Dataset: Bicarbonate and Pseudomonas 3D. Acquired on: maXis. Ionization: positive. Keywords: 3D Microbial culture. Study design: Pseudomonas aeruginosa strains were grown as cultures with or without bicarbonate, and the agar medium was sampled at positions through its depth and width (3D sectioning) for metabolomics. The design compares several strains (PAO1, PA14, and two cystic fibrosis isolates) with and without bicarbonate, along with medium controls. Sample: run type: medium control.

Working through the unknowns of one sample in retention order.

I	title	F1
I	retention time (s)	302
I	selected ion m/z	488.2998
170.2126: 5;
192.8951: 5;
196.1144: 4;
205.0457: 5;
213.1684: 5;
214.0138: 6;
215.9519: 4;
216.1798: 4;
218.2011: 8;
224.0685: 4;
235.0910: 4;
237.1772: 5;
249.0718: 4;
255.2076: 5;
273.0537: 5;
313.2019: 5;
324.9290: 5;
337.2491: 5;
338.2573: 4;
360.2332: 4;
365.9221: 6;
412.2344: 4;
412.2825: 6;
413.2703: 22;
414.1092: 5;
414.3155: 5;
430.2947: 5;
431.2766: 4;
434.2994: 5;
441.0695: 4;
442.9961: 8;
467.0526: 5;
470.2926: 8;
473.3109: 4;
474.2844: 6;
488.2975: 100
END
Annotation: Best ion formula, uncertain: C26H43NNaO6+. A better scan would help confirm this.

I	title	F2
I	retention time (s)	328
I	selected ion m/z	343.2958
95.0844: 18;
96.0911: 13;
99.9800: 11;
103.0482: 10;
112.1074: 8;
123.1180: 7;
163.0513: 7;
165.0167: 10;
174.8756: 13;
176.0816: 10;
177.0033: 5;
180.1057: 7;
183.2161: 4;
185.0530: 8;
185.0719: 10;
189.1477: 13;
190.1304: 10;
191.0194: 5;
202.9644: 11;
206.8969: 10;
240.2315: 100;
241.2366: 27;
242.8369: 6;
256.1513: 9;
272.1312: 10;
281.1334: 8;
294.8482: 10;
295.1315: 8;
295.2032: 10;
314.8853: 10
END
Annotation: Best ion formula, uncertain: C19H39N2O3+.
Annotated peaks: 240.2315 = C15H30NO+; 189.1477 = C10H21O3+; 95.0844 = C7H11+

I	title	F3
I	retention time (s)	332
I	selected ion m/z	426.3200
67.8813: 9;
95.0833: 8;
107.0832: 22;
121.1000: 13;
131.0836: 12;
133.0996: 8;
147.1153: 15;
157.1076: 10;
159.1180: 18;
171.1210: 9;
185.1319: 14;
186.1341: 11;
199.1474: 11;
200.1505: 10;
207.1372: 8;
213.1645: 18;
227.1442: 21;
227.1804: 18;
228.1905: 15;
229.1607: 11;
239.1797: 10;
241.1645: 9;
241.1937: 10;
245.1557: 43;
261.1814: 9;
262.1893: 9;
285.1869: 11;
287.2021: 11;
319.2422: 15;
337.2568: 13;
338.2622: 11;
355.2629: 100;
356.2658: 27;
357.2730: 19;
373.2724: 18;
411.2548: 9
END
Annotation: [M+NH4]+ of C24H40O5; probably cholic acid, CC(CCC(=O)O)C1CCC2C3C(O)CC4CC(O)CCC4(C)C3CC(O)C12C or a near isomer.

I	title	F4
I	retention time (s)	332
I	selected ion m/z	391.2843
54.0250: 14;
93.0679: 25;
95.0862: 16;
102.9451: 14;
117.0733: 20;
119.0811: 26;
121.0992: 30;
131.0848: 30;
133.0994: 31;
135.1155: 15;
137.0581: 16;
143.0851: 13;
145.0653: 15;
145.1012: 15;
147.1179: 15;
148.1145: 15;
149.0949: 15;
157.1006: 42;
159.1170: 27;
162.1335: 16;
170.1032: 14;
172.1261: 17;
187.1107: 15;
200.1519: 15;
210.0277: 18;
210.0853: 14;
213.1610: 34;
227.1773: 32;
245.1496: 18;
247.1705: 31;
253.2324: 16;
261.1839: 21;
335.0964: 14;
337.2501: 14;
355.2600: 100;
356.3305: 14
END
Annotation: The ion is C24H39O4+.

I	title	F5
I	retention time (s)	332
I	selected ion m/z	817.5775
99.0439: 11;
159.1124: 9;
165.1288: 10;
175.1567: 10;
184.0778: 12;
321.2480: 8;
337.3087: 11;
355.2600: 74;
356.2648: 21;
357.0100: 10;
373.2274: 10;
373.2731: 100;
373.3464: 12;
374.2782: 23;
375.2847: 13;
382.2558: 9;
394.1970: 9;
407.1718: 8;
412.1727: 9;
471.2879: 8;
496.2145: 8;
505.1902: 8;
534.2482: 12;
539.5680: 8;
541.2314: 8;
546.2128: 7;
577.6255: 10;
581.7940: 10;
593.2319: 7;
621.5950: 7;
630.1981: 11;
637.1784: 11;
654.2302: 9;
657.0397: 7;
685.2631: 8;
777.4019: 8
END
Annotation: The ion is C48H81O10+. A better scan would help confirm this.
Annotated peaks: 621.5950 = C44H77O+; 407.1718 = C21H27O8+; 373.3464 = C26H45O+; 373.2731 = C24H37O3+; 355.2600 = C24H35O2+; 337.3087 = C22H41O2+; 99.0439 = C5H7O2+

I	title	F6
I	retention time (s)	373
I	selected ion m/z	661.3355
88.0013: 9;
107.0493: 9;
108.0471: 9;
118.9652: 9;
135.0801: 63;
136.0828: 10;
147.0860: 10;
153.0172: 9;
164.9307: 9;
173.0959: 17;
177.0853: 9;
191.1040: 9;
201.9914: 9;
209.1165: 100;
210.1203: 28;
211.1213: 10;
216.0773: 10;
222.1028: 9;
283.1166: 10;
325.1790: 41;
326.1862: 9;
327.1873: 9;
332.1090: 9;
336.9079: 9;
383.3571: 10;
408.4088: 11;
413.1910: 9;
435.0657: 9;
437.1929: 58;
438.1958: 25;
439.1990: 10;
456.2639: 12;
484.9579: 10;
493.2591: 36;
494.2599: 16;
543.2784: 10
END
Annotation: Best ion formula, uncertain: C39H49O9+.
Ranked candidates for C39H48O9 [M+H]+: CC(C)(c1ccc(OCC(O)CO)cc1)c1ccc(OCC(O)COc2ccc(C(C)(C)c3ccc(OCC(O)CO)cc3)cc2)cc1: 0.45; COC(O)COc1ccc(C(C)(C)c2ccc(OCC(O)COc3ccc(C(C)(C)c4ccc(OCC(O)OC)cc4)cc3)cc2)cc1: 0.05; none of these: 0.50
Annotated peaks: 493.2591 = C30H37O6+; 456.2639 = C31H36O3+•; 437.1929 = C26H29O6+; 325.1790 = C21H25O3+; 283.1166 = C14H19O6+; 209.1165 = C12H17O3+; 173.0959 = C12H13O+; 153.0172 = C7H5O4+; 135.0801 = C9H11O+; 107.0493 = C7H7O+

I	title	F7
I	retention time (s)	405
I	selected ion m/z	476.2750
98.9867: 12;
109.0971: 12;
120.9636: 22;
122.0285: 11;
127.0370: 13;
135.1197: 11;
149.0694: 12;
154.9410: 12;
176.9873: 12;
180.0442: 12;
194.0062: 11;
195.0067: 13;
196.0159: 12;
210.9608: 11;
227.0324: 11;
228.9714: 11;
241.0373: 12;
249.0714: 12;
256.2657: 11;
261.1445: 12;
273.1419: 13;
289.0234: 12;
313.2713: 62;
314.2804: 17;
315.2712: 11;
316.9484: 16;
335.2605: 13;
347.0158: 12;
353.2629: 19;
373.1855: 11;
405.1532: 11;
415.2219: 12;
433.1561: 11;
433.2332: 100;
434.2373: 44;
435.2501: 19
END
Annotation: Probably LPE 16:0, C21H44NO7P, as [M+Na]+.
Annotated peaks: 433.2332 = C19H39NaO7P+; 415.2219 = C19H37NaO6P+; 353.2629 = C19H38NaO4+; 313.2713 = C19H37O3+; 127.0370 = C4H8NaO3+

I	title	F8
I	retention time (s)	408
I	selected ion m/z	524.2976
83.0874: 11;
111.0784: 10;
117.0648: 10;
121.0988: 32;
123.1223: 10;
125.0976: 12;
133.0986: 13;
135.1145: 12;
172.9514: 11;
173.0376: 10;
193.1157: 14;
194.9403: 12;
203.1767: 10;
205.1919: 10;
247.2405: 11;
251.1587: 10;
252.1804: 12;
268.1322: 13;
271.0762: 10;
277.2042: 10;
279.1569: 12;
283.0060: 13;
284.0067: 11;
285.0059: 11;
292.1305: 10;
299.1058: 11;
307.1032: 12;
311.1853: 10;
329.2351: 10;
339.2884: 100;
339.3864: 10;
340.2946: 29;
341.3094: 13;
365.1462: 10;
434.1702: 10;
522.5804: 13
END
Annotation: A weak lead: LPS 18:1, C24H46NO9P, [M+H]+.

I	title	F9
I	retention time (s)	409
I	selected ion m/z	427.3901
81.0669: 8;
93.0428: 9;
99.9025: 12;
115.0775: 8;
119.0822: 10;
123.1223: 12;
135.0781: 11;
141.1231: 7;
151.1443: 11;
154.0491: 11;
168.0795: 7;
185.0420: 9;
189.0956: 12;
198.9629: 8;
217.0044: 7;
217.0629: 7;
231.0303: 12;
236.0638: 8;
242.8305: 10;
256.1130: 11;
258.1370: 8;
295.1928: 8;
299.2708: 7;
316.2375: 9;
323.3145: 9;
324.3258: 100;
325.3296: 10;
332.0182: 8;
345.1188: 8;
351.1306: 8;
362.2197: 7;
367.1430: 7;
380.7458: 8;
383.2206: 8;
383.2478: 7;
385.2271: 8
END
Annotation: Best ion formula, uncertain: C25H51N2O3+.
Ranked candidates for C25H50N2O3 [M+H]+: carboxymethyl-dimethyl-[3-(octadecanoylamino)propyl]azanium, CCCCCCCCCCCCCCCCCC(=O)NCCC[N+](C)(C)CC(=O)[O-]: 0.38; none of these: 0.62
Annotated peaks: 324.3258 = C21H42NO+; 119.0822 = C4H11N2O2+

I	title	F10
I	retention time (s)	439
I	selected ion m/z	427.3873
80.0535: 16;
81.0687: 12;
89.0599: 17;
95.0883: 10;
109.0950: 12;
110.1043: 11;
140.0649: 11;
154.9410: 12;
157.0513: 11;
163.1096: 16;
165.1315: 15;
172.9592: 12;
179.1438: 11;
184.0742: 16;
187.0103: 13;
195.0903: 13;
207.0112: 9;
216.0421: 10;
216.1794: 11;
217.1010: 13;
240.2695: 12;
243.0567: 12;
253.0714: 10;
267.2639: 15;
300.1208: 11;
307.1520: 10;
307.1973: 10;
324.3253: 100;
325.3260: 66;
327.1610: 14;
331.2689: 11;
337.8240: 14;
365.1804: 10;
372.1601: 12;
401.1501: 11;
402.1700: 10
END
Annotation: Best ion formula, uncertain: C25H51N2O3+. A better scan would help confirm this. Much of the strong signal is not assigned to this ion.

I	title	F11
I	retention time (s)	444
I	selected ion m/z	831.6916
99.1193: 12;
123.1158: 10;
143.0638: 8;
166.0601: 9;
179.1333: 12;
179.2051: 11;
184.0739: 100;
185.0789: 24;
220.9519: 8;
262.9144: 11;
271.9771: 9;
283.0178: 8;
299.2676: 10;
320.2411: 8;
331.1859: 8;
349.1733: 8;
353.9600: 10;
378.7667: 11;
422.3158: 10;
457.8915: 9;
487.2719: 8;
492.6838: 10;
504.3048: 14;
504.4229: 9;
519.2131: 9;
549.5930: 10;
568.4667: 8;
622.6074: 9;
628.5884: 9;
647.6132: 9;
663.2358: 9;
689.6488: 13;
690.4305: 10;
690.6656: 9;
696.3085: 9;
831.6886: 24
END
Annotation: Best ion formula, uncertain: C47H96N2O7P+. A better scan would help confirm this.
Annotated peaks: 831.6886 = C47H96N2O7P+ precursor; 568.4667 = C30H67NO6P+; 549.5930 = C38H77O+; 299.2676 = C17H35N2O2+; 123.1158 = C9H15+

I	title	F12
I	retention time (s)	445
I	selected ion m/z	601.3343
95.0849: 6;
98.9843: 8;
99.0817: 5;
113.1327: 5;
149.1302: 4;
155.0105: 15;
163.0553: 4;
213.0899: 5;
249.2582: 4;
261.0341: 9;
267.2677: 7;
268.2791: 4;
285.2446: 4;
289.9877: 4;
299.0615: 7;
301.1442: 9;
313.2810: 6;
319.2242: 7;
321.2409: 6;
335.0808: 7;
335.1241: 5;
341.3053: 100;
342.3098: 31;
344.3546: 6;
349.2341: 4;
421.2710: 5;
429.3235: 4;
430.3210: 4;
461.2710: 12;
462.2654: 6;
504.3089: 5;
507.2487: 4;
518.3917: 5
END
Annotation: Probably LPI 18:0, C27H53O12P, as [M+H]+.
Annotated peaks: 461.2710 = C23H41O9+; 429.3235 = C24H45O6+; 421.2710 = C21H42O6P+; 341.3053 = C21H41O3+; 321.2409 = C20H33O3+; 319.2242 = C20H31O3+; 301.1442 = C18H21O4+; 267.2677 = C18H35O+; 249.2582 = C18H33+; 155.0105 = C3H8O5P+; 113.1327 = C8H17+; 98.9843 = H4O4P+; 95.0849 = C7H11+

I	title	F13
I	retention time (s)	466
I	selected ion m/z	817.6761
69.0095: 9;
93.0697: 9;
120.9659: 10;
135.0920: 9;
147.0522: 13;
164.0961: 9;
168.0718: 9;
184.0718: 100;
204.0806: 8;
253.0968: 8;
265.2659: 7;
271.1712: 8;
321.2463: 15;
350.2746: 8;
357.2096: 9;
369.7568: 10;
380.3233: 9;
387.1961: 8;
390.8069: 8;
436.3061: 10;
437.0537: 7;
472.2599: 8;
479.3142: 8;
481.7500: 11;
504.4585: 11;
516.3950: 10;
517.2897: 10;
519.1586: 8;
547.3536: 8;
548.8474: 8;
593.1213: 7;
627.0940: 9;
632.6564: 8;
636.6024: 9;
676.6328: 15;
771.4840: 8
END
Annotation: Probably PC O-38:2, C46H90NO7P, as [M+NH4]+. A better scan would help confirm this.
Annotated peaks: 676.6328 = C40H87NO4P+; 479.3142 = C24H48O7P+; 204.0806 = C15H10N+; 93.0697 = C7H9+

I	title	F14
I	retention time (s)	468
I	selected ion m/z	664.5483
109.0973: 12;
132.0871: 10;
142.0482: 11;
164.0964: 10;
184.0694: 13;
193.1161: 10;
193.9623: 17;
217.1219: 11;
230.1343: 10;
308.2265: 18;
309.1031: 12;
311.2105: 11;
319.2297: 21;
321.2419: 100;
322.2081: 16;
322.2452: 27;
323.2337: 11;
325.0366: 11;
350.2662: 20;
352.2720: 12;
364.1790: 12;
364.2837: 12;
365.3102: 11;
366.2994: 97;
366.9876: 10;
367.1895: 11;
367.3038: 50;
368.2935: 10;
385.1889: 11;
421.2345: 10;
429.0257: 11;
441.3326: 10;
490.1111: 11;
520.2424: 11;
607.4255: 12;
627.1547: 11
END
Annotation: Best ion formula, uncertain: C40H74NO6+. A better scan would help confirm this.

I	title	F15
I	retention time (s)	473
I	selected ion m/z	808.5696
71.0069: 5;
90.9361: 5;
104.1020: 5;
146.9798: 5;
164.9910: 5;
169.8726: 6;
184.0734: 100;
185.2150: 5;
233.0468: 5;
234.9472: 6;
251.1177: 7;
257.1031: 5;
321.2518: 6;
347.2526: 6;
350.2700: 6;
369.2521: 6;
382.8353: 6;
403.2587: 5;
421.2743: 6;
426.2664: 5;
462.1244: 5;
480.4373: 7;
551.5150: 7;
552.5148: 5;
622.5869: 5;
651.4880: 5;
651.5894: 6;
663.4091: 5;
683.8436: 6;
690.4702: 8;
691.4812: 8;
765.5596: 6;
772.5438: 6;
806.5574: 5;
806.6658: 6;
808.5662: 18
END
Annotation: Likely formula C42H82NO11P ([M+H]+, ion C42H83NO11P+).
Ranked candidates: CCCCCCCCCCCCCCCC(=O)OCC(COP(=O)([O-])OCC[N+](C)(C)C)OC(=O)CCCCCCCC1OOC(CCCCCCCC)O1 as [M+H]+: 0.39; CCCCCCCCCCCCCCCC(=O)OCC(COP(=O)(O)OCC[N+](C)(C)C)OC(=O)CCCCCCCC1OOOC1CCCCCCCC as [M]+: 0.07; none of these: 0.54
Annotated peaks: 808.5662 = C42H83NO11P+ precursor; 772.5438 = C42H79NO9P+; 765.5596 = C41H82O10P+; 690.4702 = C36H69NO9P+; 651.5894 = C41H79O5+; 551.5150 = C39H67O+; 480.4373 = C30H58NO3+; 421.2743 = C28H37O3+; 403.2587 = C21H40O5P+; 369.2521 = C21H38O3P+; 350.2700 = C21H36NO3+; 257.1031 = C12H17O6+; 234.9472 = C2H4O11P+

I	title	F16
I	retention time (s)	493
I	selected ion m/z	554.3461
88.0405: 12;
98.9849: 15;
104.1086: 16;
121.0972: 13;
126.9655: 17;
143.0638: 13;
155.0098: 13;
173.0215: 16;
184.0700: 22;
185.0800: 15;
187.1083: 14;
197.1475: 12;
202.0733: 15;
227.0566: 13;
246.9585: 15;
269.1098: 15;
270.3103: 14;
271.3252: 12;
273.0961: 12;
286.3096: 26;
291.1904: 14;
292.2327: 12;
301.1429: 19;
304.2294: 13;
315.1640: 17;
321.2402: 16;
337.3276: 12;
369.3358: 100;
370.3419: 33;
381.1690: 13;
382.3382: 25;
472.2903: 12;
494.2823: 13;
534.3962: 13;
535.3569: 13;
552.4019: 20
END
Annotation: Best ion formula, uncertain: C26H53NO9P+.
